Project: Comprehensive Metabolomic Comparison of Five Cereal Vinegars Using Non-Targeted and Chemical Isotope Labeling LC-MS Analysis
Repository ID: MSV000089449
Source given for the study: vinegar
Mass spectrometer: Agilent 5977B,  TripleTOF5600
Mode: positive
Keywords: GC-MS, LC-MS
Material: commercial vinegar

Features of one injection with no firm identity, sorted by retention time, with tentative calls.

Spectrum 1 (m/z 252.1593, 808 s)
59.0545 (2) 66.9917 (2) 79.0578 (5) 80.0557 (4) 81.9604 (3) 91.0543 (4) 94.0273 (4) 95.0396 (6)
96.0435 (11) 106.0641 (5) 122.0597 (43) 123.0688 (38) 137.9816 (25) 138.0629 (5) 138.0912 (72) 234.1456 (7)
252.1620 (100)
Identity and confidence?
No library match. Formula candidates: C14H22NO3+ (54% of fragment height). The first would be C14H21NO3 as [M+H]+. Assuming C14H22NO3+: assigned ions: 138.0912 C8H12NO+, 122.0597 C7H8NO+, 106.0641 C7H8N+, 96.0435 C5H6NO+, 91.0543 C7H7+.

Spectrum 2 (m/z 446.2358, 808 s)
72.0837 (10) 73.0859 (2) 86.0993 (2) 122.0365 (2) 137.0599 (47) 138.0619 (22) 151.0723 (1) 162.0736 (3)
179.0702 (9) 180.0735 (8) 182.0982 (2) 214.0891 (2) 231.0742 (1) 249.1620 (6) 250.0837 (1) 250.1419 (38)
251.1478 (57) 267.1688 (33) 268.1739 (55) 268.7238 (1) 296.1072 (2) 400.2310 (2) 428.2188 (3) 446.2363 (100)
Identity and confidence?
Tentatively JBIR-94, COc1cc(CCC(=O)NCCCCNC(=O)CCc2ccc(O)c(OC)c2)ccc1O (C24H32N2O6, [M+H]+). What was isolated is the M+1 isotope of that ion.

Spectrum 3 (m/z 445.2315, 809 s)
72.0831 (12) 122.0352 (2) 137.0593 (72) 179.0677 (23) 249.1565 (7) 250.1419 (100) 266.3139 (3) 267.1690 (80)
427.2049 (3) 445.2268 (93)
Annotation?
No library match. Formula candidates: C24H33N2O6+ (76% of fragment height).

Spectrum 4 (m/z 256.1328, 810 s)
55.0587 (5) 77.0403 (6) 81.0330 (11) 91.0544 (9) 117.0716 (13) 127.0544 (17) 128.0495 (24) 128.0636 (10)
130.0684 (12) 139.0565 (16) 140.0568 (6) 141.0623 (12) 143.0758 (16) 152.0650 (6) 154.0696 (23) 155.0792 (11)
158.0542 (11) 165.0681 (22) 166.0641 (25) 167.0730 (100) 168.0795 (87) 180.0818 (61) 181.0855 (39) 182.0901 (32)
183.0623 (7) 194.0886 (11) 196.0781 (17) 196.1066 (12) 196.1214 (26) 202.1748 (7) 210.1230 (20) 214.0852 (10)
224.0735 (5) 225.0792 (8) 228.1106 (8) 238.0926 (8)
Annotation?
Likely formula C16H17NO2 ([M+H]+, ion C16H18NO2+).

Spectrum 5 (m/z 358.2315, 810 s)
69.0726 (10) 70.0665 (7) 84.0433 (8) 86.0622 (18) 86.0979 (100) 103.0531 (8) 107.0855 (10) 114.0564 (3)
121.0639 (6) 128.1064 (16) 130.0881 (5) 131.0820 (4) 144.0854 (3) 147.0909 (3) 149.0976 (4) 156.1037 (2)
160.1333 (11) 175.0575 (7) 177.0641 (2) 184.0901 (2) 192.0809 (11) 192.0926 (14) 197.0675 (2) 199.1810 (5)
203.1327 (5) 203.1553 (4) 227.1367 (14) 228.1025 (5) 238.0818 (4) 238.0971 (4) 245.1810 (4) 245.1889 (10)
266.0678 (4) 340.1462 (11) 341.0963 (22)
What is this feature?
Ion formula C17H32N3O5+; adduct and structure open. A better scan would help confirm this.

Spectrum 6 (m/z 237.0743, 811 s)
83.0894 (6) 91.0548 (13) [C7H7+ (loss of C5H6O5)] 93.0325 (2) 103.0555 (7) 104.0558 (9) 105.0711 (2) 107.0491 (2) 116.9893 (5)
128.0629 (3) 131.0522 (3) 132.9062 (5) 137.0493 (5) 149.0600 (100) [C9H9O2+ (loss of C3H4O3)] 149.9049 (8) 191.1494 (6) 209.0990 (13)
219.0672 (39) 219.0781 (7)
What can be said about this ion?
Ion formula probably C12H13O5+.

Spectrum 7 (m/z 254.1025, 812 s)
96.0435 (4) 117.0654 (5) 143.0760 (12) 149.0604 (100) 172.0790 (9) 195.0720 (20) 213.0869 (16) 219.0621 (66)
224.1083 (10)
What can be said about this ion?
Ion formula probably C12H16NO5+. Another ion of the same compound would help confirm this.

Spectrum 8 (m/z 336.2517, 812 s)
95.0861 (1) 120.0836 (1) 132.0819 (1) [C9H10N+] 134.0986 (1) 138.0232 (1) 145.0806 (1) 147.0697 (4) 148.1109 (1)
149.0907 (1) 150.1013 (1) 158.0957 (1) [C11H12N+ (loss of C9H22O3)] 159.1004 (1) 161.0797 (3) 162.0539 (2) 162.0904 (18) [C10H12NO+ (loss of C10H22O2)] 163.0912 (1)
174.0878 (1) 175.1019 (1) 176.1054 (8) 177.1119 (8) 178.0626 (1) 188.0653 (2) 190.1219 (7) [C12H16NO+ (loss of C8H18O2)] 198.0592 (1)
201.1066 (1) 218.1519 (1) 223.0605 (1) 232.1127 (1) 244.1661 (1) 274.2179 (3) [C18H28NO+ (loss of C2H6O2)] 276.1264 (1) 276.2026 (1)
290.1251 (1) 302.2024 (1) 318.2410 (12) [C20H32NO2+ (loss of H2O)] 336.2514 (100) [C20H34NO3+ (precursor)]
What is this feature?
Ion formula probably C20H34NO3+.
